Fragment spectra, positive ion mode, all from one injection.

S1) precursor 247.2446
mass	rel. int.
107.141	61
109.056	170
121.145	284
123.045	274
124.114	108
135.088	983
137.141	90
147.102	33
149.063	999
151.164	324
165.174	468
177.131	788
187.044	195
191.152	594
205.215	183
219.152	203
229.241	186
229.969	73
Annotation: Composition C18H31+; not identified further. A better scan would help confirm this. Much of the strong signal is not assigned to this ion. Eluted at 80.1 min.

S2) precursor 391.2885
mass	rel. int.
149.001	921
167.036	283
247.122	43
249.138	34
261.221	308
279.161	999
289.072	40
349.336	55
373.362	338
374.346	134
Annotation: Ion formula probably C24H39O4+. Eluted at 80.5 min.

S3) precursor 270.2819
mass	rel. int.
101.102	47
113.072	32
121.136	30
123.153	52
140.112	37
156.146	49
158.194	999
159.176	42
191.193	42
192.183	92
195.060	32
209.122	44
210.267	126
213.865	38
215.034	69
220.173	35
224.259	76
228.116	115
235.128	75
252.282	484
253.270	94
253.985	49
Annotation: Ion formula probably C17H36NO+. Much of the strong signal is not assigned to this ion. Eluted at 78.6 min.

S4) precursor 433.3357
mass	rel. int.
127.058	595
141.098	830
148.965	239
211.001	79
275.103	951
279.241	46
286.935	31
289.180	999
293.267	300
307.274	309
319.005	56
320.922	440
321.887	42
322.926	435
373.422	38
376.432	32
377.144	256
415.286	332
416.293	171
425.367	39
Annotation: Ion formula probably C27H45O4+. Much of the strong signal is not assigned to this ion. Eluted at 78.0 min.

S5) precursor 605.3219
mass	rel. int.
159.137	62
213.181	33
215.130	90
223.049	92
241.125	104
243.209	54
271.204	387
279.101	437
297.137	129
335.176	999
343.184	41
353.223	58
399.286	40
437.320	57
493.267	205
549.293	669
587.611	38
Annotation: Likely Bis (2,4-di-tert-butylphenyl) pentaerythritol diphosphite, CC(C)(C)c1ccc(OP2OCC3(CO2)COP(Oc2ccc(C(C)(C)C)cc2C(C)(C)C)OC3)c(C(C)(C)C)c1 (C33H50O6P2, [M+H]+). A better scan would help confirm this. Eluted at 80.2 min.
Chance of each structure for C33H50O6P2 [M+H]+: Bis (2,4-di-tert-butylphenyl) pentaerythritol diphosphite, CC(C)(C)c1ccc(OP2OCC3(CO2)COP(Oc2ccc(C(C)(C)C)cc2C(C)(C)C)OC3)c(C(C)(C)C)c1: 0.73; not listed: 0.27
Peak formulas, by exact mass: 549.293 C30H47O5P2+ loss of C3H4O; 437.320 C26H46O3P+ loss of C7H5O3P; 335.176 C12H33O6P2+; 241.125 C16H17O2+

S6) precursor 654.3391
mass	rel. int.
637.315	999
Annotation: Neutral losses: NH3 to 637.315. Ranked ion formulas (unconfirmed): C29H52NO15+ (score 0.45, explains 50%); C42H44N3O4+ (score 0.13, explains 50%). Eluted at 78.4 min.

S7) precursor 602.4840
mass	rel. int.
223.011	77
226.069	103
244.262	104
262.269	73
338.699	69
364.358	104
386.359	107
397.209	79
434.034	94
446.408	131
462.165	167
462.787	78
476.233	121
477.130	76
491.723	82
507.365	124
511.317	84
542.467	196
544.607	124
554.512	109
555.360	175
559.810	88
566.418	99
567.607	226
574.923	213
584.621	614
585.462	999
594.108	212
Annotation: Ion formula probably C37H64NO5+. Eluted at 81.0 min.

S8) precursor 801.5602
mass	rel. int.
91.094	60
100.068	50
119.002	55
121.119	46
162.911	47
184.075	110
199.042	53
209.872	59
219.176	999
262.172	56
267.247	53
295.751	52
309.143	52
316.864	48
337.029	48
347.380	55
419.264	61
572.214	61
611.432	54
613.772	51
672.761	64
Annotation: Likely Irganox 3114, CC(C)(C)c1cc(Cn2c(=O)n(Cc3cc(C(C)(C)C)c(O)c(C(C)(C)C)c3)c(=O)n(Cc3cc(C(C)(C)C)c(O)c(C(C)(C)C)c3)c2=O)cc(C(C)(C)C)c1O (C48H69N3O6, [M+NH4]+). Eluted at 78.6 min.
Chance of each structure for C48H69N3O6 [M+NH4]+: Irganox 3114, CC(C)(C)c1cc(Cn2c(=O)n(Cc3cc(C(C)(C)C)c(O)c(C(C)(C)C)c3)c(=O)n(Cc3cc(C(C)(C)C)c(O)c(C(C)(C)C)c3)c2=O)cc(C(C)(C)C)c1O: 0.77; not listed: 0.23
Peak formulas, by exact mass: 419.264 C28H35O3+; 309.143 C22H17N2+; 267.247 C16H31N2O+; 219.176 C15H23O+ (*Cc1cc(C(C)(C)C)c(O)c(C(C)(C)C)c1); 199.042 C12H7O3+

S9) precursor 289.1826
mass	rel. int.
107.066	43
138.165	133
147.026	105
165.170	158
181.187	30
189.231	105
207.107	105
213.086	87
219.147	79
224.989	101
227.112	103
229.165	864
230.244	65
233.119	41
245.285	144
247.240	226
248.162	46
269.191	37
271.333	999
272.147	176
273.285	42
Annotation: Ion formula probably C18H25O3+. A better scan would help confirm this. Much of the strong signal is not assigned to this ion. Eluted at 79.3 min.

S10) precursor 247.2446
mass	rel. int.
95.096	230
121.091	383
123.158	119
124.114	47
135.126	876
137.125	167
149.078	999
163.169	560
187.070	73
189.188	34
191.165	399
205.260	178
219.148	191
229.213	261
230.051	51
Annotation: Composition C18H31+; not identified further. A better scan would help confirm this. Much of the strong signal is not assigned to this ion. Eluted at 77.6 min.

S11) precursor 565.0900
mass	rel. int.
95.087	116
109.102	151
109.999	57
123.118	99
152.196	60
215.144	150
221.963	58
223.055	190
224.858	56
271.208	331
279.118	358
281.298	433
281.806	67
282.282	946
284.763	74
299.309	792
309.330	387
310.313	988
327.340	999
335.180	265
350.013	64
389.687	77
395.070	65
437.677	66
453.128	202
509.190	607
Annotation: Small ions: 109.102 C8H13+, 95.087 C7H11+. Eluted at 81.2 min.

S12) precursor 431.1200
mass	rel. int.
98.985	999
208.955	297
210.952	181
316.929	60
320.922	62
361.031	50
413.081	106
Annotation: Ranked ion formulas (unconfirmed): C16H24NaO12+ (score 0.15, explains 53%). Eluted at 78.9 min.

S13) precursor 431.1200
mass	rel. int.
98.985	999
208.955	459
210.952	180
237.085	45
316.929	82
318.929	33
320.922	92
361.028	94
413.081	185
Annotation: Ranked ion formulas (unconfirmed): C18H24KN4O4S+ (score 0.67, explains 74%). Top candidate: [M+K]+ of C18H24N4O4S. If C18H24KN4O4S+: fragments: 208.955 C4H2KN4O2S+, 98.985 C2H4KO2+. Eluted at 81.1 min.

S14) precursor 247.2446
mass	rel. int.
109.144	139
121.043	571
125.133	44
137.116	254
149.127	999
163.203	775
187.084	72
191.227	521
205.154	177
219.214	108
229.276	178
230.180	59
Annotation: Composition C18H31+; not identified further. A better scan would help confirm this. Much of the strong signal is not assigned to this ion. Eluted at 80.1 min.

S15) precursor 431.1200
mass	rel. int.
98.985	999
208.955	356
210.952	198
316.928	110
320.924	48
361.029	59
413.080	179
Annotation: Ranked ion formulas (unconfirmed): C16H24NaO12+ (score 0.09, explains 47%). Eluted at 80.0 min.

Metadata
Species: Mus musculus
MS platform: LTQ Orbitrap Velos
Preparation in this study: Lipid extraction from about 2x10^5 dendritic cells; LC-MS in positive ion mode on an LTQ Orbitrap Velos.
Study design: Lipidomics of mouse dendritic cells infected with wild-type West Nile virus (NY strain), compared with mock-inoculated and untreated cells. Cells were sampled over a time course from 0 to 24 hours with two biological replicates per condition.
Method: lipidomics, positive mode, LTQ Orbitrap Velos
Material: dendritic cells
Time: 0 h
Treatment: untreated
Dataset: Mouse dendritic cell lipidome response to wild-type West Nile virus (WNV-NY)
